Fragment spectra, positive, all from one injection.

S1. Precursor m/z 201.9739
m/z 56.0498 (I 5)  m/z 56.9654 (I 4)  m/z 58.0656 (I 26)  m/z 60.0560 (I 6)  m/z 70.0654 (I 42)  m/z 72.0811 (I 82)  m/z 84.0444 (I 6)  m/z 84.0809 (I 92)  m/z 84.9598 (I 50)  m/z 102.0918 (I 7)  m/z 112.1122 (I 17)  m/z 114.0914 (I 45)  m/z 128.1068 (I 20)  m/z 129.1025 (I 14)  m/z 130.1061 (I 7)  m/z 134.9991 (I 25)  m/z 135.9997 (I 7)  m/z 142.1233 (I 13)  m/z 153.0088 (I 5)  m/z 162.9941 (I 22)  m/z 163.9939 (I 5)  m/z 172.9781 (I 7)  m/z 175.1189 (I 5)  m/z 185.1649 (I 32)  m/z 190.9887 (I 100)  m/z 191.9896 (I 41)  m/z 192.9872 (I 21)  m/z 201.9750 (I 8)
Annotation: Not annotated. RT = 14 s

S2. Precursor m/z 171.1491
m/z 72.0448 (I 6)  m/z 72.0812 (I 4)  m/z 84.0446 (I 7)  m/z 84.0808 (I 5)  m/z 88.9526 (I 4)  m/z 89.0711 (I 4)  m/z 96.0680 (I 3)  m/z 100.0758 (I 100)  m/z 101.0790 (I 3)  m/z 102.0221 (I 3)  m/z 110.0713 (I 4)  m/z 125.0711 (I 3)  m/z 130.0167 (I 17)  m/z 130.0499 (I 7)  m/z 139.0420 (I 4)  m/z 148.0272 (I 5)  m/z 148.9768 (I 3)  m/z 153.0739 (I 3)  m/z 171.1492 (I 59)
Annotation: Ion formula C9H19N2O+; adduct and structure open. A better scan would help confirm this. RT = 14 s.
Assigned peaks: 72.0448 = C3H6NO+ (loss of C6H13N) | 72.0812 = C4H10N+ (loss of C5H9NO) | 84.0446 = C4H6NO+ (loss of C5H13N) | 84.0808 = C5H10N+ (loss of C4H9NO) | 100.0758 = C5H10NO+ (loss of C4H9N) | 171.1492 = C9H19N2O+ (precursor)

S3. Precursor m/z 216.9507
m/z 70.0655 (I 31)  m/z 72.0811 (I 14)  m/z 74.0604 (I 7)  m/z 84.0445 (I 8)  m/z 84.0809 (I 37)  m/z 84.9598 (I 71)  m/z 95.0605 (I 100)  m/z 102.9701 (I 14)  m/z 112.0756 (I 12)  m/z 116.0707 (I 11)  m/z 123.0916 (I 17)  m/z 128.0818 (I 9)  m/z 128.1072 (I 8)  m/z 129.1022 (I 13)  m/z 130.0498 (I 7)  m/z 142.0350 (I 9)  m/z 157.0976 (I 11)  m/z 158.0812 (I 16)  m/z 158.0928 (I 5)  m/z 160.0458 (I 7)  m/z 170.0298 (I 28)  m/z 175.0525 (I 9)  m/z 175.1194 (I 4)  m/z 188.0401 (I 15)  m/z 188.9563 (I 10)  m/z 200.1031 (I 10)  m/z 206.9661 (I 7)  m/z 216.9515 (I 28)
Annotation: Reads as inorganic or metal-containing ion. A better scan would help confirm this. RT = 14 s

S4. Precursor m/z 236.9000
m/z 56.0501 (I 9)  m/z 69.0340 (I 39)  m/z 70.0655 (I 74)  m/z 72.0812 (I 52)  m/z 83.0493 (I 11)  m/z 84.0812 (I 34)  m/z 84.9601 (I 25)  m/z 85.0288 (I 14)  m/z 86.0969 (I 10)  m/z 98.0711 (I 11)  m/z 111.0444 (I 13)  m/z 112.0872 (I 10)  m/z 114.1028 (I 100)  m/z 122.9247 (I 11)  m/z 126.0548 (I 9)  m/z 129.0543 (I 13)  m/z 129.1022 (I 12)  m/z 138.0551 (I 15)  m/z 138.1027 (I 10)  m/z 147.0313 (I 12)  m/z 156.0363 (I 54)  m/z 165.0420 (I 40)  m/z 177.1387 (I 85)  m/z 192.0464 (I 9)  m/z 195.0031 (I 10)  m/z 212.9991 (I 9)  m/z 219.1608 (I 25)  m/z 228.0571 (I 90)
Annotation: No confident match or formula. RT = 15 s

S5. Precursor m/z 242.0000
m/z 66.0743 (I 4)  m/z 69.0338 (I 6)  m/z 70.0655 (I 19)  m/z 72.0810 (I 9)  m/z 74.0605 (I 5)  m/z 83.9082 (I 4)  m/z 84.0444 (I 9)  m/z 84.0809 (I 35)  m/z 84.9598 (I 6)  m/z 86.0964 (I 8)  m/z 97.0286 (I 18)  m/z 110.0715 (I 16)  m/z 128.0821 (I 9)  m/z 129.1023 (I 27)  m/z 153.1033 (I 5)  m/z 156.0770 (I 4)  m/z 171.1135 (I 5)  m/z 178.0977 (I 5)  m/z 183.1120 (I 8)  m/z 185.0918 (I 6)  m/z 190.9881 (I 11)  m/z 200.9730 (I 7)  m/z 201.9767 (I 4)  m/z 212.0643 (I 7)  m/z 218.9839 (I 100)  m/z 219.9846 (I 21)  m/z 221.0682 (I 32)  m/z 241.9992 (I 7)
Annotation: Reads as inorganic or metal-containing ion. A better scan would help confirm this. RT = 15 s

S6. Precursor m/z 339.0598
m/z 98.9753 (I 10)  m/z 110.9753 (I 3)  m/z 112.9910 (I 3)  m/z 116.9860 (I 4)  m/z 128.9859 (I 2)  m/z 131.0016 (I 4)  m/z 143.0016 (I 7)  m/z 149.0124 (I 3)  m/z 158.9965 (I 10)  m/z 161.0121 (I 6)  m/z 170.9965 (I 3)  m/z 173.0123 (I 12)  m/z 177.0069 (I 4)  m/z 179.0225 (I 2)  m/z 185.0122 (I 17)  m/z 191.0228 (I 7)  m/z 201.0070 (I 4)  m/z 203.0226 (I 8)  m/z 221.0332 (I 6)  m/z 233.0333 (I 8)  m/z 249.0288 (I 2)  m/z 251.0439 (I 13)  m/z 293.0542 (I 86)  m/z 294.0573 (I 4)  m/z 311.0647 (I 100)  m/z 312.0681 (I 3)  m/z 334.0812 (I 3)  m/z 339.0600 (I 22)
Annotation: Reads as metal adduct ion. RT = 16 s

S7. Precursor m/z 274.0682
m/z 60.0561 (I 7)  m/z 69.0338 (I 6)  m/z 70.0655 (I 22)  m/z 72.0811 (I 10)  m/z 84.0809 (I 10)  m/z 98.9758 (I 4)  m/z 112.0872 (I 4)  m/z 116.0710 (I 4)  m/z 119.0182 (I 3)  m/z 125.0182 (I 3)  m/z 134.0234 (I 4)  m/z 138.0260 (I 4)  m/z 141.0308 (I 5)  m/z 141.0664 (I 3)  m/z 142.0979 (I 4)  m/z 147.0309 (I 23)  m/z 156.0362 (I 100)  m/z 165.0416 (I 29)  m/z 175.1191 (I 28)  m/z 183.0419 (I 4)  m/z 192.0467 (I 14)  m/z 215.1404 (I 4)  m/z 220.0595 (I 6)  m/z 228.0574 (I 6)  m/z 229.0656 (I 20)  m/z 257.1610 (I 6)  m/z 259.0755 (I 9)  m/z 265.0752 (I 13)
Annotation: Small ions: 84.0809 C5H10N+, 72.0811 C4H10N+, 70.0655 C4H8N+, 69.0338 C4H5O+. Commonly read as 70.0655 (proline immonium), though other structures fit. RT = 17 s

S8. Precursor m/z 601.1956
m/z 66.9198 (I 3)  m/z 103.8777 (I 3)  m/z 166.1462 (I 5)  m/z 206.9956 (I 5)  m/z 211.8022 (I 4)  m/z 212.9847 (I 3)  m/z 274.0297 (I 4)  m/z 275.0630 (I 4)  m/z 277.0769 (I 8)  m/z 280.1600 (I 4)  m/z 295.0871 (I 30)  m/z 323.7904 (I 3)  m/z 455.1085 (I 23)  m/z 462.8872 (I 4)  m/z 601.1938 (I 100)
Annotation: Ion formula C21H38NaO18+; adduct and structure open. This ion alone may not settle the call. RT = 17 s

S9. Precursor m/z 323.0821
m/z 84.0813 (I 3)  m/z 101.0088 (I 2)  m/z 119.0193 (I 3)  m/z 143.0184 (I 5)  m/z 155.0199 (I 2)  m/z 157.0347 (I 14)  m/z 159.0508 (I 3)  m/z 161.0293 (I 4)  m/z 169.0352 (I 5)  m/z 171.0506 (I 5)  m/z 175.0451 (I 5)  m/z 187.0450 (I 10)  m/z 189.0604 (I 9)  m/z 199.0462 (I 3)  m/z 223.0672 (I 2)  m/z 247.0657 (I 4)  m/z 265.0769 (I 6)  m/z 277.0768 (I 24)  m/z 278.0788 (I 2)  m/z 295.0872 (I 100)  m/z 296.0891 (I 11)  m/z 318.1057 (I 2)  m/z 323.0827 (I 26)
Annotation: Neutral losses: CO to 295.0872, CH2O2 to 277.0768. RT = 18 s

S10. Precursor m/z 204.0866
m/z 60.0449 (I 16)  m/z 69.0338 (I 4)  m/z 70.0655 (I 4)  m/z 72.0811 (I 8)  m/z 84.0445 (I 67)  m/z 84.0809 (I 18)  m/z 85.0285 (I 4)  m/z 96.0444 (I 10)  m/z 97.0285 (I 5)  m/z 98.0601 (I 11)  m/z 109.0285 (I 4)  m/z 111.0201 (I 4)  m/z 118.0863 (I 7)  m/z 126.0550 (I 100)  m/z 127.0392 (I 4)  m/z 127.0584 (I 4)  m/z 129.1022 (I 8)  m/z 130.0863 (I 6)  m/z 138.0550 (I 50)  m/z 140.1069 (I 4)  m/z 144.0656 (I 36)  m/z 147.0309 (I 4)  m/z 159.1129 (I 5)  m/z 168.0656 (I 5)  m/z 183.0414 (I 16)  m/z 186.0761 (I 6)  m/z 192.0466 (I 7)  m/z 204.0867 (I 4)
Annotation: Likely N-acetylglucosamine, CC(=O)NC1C(O)OC(CO)C(O)C1O or a close isomer (C8H15NO6, [M+H-H2O]+). Class: Organooxygen compounds. RT = 19 s.
Possible structures for C8H15NO6 [M+H-H2O]+ (probability): N-acetylglucosamine, CC(=O)NC1C(O)OC(CO)C(O)C1O 44% | N-Acetyl-D-Mannosamine, CC(=O)NC(C=O)C(O)C(O)C(O)CO 5% | not listed 51%
Assigned peaks: 60.0449 = C2H6NO+ | 69.0338 = C4H5O+ | 72.0811 = C4H10N+ | 84.0445 = C4H6NO+ | 84.0809 = C5H10N+ | 85.0285 = C4H5O2+ | 96.0444 = C5H6NO+ | 97.0285 = C5H5O2+ | 98.0601 = C5H8NO+ | 109.0285 = C6H5O2+ (loss of C2H9NO3) | 118.0863 = C5H12NO2+ (loss of C3H2O3) | 126.0550 = C6H8NO2+ (loss of C2H6O3) | 130.0863 = C6H12NO2+ (loss of C2H2O3) | 138.0550 = C7H8NO2+ (loss of CH6O3) | 144.0656 = C6H10NO3+ (loss of C2H4O2) | 168.0656 = C8H10NO3+ (loss of 2 H2O) | 186.0761 = C8H12NO4+ (loss of H2O) | 204.0867 = C8H14NO5+ (precursor)

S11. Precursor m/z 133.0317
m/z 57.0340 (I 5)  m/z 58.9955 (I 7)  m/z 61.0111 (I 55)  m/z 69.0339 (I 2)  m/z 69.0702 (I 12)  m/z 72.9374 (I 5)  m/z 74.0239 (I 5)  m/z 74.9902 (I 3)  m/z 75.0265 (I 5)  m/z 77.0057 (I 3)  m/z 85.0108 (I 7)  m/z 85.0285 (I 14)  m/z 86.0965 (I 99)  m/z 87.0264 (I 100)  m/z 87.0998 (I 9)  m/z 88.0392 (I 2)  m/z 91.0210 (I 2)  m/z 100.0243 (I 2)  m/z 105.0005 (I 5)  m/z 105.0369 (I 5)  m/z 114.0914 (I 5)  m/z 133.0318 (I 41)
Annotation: Neutral losses: CH2O2 to 87.0264, CH4S to 85.0285. Small ions: 85.0285 C4H5O2+, 69.0702 C5H9+. RT = 19 s

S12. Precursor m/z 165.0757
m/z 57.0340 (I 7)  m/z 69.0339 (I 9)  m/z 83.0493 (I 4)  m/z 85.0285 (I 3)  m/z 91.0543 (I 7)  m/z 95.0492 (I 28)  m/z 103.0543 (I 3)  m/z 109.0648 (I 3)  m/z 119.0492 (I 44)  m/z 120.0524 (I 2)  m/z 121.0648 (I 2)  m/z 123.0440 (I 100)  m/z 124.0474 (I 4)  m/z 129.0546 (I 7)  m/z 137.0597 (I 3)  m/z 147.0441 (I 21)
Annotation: Likely formula C6H12O5 ([M+H]+, ion C6H13O5+). Some main peaks are unassigned, so the spectrum may be mixed. RT = 20 s

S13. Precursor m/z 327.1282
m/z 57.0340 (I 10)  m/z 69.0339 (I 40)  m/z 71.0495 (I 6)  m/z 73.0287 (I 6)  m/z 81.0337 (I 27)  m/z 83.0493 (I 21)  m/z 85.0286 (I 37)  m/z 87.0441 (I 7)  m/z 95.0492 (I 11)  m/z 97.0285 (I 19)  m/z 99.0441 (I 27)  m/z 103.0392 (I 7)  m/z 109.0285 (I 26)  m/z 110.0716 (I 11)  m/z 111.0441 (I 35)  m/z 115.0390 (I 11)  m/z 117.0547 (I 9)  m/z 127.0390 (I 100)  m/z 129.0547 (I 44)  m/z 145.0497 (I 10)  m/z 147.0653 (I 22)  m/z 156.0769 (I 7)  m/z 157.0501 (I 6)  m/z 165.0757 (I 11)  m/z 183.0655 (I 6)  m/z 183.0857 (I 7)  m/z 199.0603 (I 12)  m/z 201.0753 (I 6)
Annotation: Ion formula C12H23O10+; adduct and structure open. Class: Fatty Acyls. RT = 20 s.
Possible structures for C12H24O11 [M+H-H2O]+ (probability): maltitol, OCC(O)C(O)C(OC1OC(CO)C(O)C(O)C1O)C(O)CO 28% | alpha-Galf-(1->2)-Gal-OH, OCC(O)C(O)C(O)C(CO)OC1OC(C(O)CO)C(O)C1O 3% | not listed 69%
Assigned peaks: 57.0340 = C3H5O+ | 69.0339 = C4H5O+ | 71.0495 = C4H7O+ | 73.0287 = C3H5O2+ | 81.0337 = C5H5O+ | 83.0493 = C5H7O+ | 85.0286 = C4H5O2+ | 87.0441 = C4H7O2+ | 95.0492 = C6H7O+ | 97.0285 = C5H5O2+ | 99.0441 = C5H7O2+ | 103.0392 = C4H7O3+ | 109.0285 = C6H5O2+ | 111.0441 = C6H7O2+ | 115.0390 = C5H7O3+ | 117.0547 = C5H9O3+ | 127.0390 = C6H7O3+ | 129.0547 = C6H9O3+ | 145.0497 = C6H9O4+ | 147.0653 = C6H11O4+ | 157.0501 = C7H9O4+ | 165.0757 = C6H13O5+ | 183.0655 = C9H11O4+ | 183.0857 = C6H15O6+ | 199.0603 = C9H11O5+ | 201.0753 = C9H13O5+

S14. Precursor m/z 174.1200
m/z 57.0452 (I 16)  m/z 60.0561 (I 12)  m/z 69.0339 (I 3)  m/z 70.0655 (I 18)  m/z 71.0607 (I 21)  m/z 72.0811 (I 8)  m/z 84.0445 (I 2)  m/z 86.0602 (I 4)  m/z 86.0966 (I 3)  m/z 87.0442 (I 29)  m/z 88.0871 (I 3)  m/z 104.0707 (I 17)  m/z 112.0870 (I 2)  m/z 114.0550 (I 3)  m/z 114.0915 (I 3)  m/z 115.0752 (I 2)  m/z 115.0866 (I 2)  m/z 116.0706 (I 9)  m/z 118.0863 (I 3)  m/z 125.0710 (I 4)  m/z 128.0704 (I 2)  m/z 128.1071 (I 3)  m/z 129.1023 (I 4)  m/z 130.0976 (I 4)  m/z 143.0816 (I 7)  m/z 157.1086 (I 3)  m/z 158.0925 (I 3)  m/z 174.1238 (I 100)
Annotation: No annotation. RT = 22 s

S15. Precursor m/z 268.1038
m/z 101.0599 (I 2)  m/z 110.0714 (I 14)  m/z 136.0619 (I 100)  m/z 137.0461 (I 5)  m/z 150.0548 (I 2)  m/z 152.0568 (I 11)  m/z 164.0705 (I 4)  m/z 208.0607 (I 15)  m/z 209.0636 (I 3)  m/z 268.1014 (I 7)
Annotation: [M+H]+ of C10H13N5O4, probably Adenosine, Nc1ncnc2c1ncn2C1OC(CO)C(O)C1O. Class: Purine nucleosides. RT = 22 s.
Possible structures for C10H13N5O4 [M+H]+ (probability): Adenosine, Nc1ncnc2c1ncn2C1OC(CO)C(O)C1O 72% | not listed 28%
Assigned peaks: 110.0714 = C5H8N3+ | 136.0619 = C5H6N5+ protonated adenine | 137.0461 = C5H5N4O+ | 152.0568 = C5H6N5O+ | 268.1014 = C10H14N5O4+ (precursor)

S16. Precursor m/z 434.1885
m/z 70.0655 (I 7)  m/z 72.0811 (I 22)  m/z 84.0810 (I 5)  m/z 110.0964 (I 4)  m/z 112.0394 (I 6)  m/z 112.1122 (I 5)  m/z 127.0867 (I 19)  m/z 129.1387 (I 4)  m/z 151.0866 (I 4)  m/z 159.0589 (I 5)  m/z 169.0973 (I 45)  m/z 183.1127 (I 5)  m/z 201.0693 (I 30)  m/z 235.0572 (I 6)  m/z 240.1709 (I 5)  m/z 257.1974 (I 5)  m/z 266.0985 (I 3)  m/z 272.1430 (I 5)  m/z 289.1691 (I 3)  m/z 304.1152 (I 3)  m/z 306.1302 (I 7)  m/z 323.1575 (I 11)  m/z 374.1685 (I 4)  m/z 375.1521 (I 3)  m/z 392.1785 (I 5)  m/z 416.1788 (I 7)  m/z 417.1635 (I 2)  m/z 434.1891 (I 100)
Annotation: Likely formula C17H31N5O4S2 ([M+H]+, ion C17H32N5O4S2+). Class: Carboxylic acids and derivatives. RT = 23 s.
Assigned peaks: 70.0655 = C4H8N+ | 72.0811 = C4H10N+ | 84.0810 = C5H10N+ | 110.0964 = C7H12N+ | 112.0394 = C5H6NO2+ | 112.1122 = C7H14N+ | 127.0867 = C6H11N2O+ | 129.1387 = C7H17N2+ | 151.0866 = C8H11N2O+ | 159.0589 = C6H11N2OS+ | 169.0973 = C8H13N2O2+ | 183.1127 = C9H15N2O2+ | 240.1709 = C12H22N3O2+ | 257.1974 = C12H25N4O2+ | 266.0985 = C9H20N3O2S2+ | 272.1430 = C12H22N3O2S+ | 289.1691 = C12H25N4O2S+ | 304.1152 = C12H22N3O2S2+ | 306.1302 = C12H24N3O2S2+ | 323.1575 = C12H27N4O2S2+ | 374.1685 = C15H28N5O2S2+ (loss of C2H4O2) | 375.1521 = C15H27N4O3S2+ (loss of C2H5NO) | 392.1785 = C15H30N5O3S2+ (loss of C2H2O) | 416.1788 = C17H30N5O3S2+ (loss of H2O) | 417.1635 = C17H29N4O4S2+ (loss of NH3) | 434.1891 = C17H32N5O4S2+ (precursor)

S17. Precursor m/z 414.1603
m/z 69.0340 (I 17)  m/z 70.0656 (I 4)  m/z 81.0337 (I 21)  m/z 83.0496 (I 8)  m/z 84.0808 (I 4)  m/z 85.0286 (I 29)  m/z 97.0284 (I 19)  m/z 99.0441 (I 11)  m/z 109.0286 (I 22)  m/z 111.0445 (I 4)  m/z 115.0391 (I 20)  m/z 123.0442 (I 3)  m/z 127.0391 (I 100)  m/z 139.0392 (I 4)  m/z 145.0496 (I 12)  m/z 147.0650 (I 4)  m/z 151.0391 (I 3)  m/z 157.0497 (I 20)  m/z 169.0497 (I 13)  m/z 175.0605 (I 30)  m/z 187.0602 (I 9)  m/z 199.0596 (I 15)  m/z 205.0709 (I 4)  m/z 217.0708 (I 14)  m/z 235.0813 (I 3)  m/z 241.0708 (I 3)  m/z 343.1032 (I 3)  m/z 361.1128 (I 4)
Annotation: Likely formula C15H24O12 ([M+NH4]+, ion C15H28NO12+). RT = 23 s.
Assigned peaks: 69.0340 = C4H5O+ | 81.0337 = C5H5O+ | 83.0496 = C5H7O+ | 85.0286 = C4H5O2+ | 97.0284 = C5H5O2+ | 99.0441 = C5H7O2+ | 109.0286 = C6H5O2+ | 111.0445 = C6H7O2+ | 115.0391 = C5H7O3+ | 127.0391 = C6H7O3+ | 145.0496 = C6H9O4+ | 147.0650 = C6H11O4+ | 157.0497 = C7H9O4+ | 169.0497 = C8H9O4+ | 175.0605 = C7H11O5+ | 187.0602 = C8H11O5+ | 199.0596 = C9H11O5+ | 205.0709 = C8H13O6+ | 217.0708 = C9H13O6+ | 361.1128 = C15H21O10+ (loss of 2 H2O + NH3)

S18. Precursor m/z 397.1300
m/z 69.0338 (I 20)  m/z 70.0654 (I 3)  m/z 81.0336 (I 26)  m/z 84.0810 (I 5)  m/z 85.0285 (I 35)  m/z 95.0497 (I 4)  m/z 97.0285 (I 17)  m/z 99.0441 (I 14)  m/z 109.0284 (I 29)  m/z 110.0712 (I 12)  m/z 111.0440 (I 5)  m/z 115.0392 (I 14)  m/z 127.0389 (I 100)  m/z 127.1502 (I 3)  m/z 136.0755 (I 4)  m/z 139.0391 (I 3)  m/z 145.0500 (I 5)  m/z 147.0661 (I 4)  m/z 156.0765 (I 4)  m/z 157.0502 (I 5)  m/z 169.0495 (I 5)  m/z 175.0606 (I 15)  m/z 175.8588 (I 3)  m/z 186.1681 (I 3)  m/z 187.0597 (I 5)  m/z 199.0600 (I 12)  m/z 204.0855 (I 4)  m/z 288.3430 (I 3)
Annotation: Ranked ion formulas (unconfirmed): C15H21N6O5S+ (100% of fragment height). Small ions: 127.0389 C6H7O3+, 115.0392 C5H7O3+, 110.0712 C5H8N3+, 109.0284 C6H5O2+, 99.0441 C5H7O2+, 97.0285 C5H5O2+, 85.0285 C4H5O2+, 81.0336 C5H5O+, 69.0338 C4H5O+. RT = 25 s

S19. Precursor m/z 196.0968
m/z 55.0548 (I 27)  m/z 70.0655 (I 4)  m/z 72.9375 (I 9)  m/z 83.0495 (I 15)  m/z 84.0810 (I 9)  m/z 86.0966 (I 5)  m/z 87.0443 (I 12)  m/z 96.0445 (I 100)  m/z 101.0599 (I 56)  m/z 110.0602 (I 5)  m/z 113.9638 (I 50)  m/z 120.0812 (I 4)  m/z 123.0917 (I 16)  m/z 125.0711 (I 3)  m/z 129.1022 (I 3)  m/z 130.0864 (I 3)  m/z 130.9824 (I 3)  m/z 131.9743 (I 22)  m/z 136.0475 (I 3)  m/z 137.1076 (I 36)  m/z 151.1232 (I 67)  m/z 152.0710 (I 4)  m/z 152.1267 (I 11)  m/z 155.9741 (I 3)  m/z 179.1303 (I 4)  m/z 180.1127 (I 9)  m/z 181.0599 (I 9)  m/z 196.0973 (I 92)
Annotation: Ion formula probably C10H14NO3+. RT = 25 s.
Possible structures for C10H13NO3 [M+H]+ (probability): 5-(4-oxo-1-pyridinyl)pentanoic acid, O=C(O)CCCCn1ccc(=O)cc1 11% | not listed 89%
Assigned peaks: 55.0548 = C4H7+ | 70.0655 = C4H8N+ | 83.0495 = C5H7O+ | 84.0810 = C5H10N+ | 87.0443 = C4H7O2+ | 96.0445 = C5H6NO+ | 101.0599 = C5H9O2+ (loss of C5H5NO) | 110.0602 = C6H8NO+ (loss of C4H6O2) | 152.0710 = C8H10NO2+ (loss of C2H4O) | 196.0973 = C10H14NO3+ (precursor)

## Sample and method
Species: Rattus norvegicus
Instrument: Q Exactive
Preparation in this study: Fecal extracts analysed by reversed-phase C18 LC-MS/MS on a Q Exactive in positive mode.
Treatment: prebiotic diet
Setting: chronic disruption of rhythms
Material: feces
Title: ONR Primary - Rat - fecal
Repository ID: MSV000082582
